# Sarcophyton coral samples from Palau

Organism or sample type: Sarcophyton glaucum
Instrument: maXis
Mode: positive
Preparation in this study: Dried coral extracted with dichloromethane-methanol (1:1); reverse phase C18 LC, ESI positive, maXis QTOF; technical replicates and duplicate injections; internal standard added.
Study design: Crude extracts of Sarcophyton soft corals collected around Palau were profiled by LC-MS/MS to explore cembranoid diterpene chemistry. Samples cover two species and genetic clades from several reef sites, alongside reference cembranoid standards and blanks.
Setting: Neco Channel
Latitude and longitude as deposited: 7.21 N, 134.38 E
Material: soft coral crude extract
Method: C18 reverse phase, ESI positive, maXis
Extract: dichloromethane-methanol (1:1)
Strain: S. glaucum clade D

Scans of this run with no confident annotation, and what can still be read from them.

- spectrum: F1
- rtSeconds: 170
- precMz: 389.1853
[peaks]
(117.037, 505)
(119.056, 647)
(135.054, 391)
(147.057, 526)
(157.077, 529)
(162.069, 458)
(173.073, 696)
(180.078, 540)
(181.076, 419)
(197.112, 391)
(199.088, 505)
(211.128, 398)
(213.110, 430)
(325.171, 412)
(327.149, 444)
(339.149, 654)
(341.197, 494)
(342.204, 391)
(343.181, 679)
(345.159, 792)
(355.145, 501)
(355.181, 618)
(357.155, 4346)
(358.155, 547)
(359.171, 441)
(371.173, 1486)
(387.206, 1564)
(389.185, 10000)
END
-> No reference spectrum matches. No formula scored well. Neutral losses: H2O to 371.173.

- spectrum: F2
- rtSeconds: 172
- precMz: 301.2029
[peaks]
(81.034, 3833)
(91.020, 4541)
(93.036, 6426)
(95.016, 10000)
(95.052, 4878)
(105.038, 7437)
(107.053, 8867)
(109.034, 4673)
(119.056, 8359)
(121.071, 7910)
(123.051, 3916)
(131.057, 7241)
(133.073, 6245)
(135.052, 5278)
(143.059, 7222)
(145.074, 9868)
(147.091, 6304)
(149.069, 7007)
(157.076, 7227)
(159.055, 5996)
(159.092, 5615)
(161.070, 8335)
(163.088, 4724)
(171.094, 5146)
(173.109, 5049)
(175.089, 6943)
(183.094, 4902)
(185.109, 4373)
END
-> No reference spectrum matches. No formula scored well.

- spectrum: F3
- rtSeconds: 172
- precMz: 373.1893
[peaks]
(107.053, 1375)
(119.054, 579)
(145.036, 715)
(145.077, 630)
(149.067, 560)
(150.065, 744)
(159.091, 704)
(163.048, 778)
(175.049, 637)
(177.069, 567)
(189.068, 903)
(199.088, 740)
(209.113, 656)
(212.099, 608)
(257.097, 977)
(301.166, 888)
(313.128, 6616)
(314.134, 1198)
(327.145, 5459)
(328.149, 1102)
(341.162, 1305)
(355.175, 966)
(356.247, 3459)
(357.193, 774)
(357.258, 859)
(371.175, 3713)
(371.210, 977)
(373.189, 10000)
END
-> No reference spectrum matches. No formula scored well. Neutral losses: CH4O to 341.162.

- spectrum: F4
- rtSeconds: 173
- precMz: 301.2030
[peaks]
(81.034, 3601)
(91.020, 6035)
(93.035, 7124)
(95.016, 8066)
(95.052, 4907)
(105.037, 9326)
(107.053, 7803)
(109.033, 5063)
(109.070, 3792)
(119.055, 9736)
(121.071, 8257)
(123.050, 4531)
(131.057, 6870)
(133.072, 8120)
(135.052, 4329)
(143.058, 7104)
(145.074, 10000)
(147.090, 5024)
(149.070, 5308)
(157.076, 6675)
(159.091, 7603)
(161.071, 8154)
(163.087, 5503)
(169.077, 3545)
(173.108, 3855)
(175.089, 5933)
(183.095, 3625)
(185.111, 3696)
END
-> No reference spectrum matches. No formula scored well. By mass alone: 81.034 C5H5O+.

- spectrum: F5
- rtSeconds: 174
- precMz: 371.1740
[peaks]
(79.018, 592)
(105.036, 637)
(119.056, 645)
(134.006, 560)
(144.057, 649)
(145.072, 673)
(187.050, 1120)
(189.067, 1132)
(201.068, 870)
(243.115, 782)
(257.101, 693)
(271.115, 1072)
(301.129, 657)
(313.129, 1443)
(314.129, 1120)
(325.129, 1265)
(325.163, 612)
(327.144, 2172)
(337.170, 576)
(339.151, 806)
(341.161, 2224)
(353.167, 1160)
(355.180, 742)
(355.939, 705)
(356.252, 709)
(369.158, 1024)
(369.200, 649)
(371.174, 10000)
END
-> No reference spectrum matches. No formula scored well. By mass alone: 79.018 C5H3O+.

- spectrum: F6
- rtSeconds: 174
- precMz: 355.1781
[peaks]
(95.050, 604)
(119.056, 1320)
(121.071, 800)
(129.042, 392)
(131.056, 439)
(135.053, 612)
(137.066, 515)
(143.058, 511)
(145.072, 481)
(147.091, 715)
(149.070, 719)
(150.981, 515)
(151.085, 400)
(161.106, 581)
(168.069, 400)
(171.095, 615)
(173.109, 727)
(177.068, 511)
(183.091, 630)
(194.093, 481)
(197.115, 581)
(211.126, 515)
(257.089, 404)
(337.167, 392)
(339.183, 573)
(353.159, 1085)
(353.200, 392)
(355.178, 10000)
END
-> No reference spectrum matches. No formula scored well. Neutral losses: H2O to 337.167.

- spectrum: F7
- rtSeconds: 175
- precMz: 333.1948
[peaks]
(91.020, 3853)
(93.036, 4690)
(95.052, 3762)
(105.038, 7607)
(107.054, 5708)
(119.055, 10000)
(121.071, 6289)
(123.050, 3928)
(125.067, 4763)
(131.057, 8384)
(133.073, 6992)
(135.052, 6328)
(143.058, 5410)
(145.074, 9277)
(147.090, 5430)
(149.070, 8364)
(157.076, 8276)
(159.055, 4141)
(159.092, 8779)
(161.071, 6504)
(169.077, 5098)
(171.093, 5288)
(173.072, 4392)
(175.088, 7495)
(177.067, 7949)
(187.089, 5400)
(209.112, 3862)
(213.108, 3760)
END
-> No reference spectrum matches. No formula scored well.

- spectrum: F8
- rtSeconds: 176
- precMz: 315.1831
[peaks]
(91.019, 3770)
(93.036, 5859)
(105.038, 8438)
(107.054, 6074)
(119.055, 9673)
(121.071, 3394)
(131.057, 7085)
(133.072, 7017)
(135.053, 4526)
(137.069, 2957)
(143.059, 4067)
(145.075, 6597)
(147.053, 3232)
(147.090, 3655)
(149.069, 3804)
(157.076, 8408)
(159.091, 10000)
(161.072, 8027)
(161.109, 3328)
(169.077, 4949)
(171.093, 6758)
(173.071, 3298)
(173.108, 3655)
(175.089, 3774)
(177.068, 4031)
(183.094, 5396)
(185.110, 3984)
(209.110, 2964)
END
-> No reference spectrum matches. No formula scored well.

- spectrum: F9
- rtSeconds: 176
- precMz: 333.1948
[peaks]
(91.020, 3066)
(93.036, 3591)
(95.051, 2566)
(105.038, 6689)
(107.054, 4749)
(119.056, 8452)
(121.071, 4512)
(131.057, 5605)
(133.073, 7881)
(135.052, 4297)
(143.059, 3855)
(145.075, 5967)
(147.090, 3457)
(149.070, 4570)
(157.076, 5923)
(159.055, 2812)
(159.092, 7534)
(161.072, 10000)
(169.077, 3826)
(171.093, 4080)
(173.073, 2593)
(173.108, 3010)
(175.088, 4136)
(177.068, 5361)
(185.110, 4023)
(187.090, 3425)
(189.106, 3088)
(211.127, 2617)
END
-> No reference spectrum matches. No formula scored well.

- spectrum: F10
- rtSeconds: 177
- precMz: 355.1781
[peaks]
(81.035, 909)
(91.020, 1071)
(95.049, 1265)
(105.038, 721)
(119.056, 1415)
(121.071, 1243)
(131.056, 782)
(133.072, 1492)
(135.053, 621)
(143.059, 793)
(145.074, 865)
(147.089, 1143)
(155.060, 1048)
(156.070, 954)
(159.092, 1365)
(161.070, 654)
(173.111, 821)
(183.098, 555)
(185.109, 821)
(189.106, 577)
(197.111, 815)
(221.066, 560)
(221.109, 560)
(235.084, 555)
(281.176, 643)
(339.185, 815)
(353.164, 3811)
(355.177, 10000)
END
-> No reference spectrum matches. No formula scored well. Neutral losses: C2H2O3 to 281.176. By mass alone: 95.049 C6H7O+.

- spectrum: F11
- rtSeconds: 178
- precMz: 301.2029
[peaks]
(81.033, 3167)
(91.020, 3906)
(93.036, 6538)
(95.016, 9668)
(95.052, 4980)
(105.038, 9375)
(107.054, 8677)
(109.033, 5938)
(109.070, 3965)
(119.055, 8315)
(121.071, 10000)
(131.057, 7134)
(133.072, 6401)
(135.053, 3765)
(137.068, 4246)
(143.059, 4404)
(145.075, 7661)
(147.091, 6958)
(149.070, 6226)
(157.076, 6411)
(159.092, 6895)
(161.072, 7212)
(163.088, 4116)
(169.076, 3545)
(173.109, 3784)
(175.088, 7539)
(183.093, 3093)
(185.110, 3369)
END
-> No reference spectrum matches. No formula scored well. By mass alone: 81.033 C5H5O+.

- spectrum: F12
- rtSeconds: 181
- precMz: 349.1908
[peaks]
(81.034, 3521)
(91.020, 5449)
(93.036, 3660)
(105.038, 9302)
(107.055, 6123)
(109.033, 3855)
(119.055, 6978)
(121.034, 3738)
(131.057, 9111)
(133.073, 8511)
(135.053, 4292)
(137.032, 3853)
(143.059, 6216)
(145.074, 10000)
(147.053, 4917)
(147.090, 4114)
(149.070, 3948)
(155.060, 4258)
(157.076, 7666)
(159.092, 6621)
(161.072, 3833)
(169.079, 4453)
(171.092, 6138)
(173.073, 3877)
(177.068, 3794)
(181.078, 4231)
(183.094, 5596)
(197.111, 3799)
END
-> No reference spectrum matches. No formula scored well. By mass alone: 81.034 C5H5O+.

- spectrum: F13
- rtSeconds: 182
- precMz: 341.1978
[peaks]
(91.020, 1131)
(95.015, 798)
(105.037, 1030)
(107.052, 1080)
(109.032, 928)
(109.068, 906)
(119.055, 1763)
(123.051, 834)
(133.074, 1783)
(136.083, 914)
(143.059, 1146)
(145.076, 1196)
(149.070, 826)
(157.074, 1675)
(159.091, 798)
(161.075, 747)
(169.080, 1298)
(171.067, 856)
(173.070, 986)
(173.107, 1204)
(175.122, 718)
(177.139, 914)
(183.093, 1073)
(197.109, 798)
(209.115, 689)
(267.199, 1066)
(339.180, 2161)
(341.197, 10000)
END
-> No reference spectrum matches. No formula scored well.

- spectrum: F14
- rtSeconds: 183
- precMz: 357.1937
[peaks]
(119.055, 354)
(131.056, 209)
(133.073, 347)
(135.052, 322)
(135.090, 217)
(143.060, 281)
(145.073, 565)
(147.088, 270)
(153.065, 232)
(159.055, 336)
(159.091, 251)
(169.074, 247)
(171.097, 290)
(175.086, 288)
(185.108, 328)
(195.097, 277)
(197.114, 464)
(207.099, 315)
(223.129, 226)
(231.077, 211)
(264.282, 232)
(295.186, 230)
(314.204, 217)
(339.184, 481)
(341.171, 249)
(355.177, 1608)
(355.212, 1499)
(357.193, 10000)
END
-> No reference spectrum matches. No formula scored well. Neutral losses: H2O to 339.184. By mass alone: 143.060 C9H7N2+.

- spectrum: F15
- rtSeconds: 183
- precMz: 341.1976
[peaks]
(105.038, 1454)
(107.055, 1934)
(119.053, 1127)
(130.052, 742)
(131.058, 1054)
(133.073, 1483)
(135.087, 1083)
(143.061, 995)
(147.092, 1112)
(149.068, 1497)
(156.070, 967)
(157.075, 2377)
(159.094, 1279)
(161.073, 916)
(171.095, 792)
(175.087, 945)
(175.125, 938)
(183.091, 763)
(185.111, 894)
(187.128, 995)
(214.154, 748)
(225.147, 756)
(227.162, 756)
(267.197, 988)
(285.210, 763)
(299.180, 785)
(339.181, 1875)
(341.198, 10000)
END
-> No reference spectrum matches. No formula scored well. Neutral losses: C2H2O3 to 267.197.

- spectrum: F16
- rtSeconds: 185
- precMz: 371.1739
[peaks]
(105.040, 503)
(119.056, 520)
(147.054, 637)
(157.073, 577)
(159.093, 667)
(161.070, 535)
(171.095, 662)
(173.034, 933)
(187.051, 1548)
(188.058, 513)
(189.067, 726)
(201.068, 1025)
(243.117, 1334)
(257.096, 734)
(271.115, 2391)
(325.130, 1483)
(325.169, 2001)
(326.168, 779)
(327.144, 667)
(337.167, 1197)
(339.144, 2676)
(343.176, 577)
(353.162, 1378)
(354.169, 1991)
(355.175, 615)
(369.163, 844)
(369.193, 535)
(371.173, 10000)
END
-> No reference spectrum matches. No formula scored well. Neutral losses: H2O to 353.162, CH2O2 to 325.169, C2H6O to 325.130.

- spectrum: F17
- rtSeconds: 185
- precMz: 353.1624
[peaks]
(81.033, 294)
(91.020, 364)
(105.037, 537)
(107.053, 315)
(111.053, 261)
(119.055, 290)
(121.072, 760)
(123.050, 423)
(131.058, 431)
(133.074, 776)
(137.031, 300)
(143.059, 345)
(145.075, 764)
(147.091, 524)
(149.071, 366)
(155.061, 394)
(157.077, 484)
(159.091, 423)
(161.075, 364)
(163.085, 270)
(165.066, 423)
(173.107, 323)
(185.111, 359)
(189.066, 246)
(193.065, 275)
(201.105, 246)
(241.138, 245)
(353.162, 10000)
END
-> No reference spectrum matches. No formula scored well. By mass alone: 155.061 C10H7N2+.

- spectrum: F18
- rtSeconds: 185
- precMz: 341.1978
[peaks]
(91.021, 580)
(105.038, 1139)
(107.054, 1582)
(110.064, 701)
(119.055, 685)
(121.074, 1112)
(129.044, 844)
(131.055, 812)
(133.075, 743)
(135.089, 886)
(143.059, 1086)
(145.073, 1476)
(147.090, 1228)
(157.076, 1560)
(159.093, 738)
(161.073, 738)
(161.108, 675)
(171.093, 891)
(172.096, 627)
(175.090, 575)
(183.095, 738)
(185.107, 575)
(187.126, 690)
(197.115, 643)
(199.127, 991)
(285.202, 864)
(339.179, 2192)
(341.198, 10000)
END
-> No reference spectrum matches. No formula scored well. By mass alone: 161.108 C10H13N2+, 129.044 C8H5N2+.

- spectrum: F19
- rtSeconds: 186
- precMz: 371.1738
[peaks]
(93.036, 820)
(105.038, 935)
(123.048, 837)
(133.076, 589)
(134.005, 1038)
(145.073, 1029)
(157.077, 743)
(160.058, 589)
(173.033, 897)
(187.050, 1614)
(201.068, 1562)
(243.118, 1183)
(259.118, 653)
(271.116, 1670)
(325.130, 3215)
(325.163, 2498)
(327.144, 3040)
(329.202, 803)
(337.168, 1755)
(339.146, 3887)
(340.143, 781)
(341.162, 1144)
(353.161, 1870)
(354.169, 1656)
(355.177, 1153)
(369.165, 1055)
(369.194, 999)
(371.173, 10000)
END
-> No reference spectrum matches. No formula scored well. Neutral losses: CH2O to 341.162.
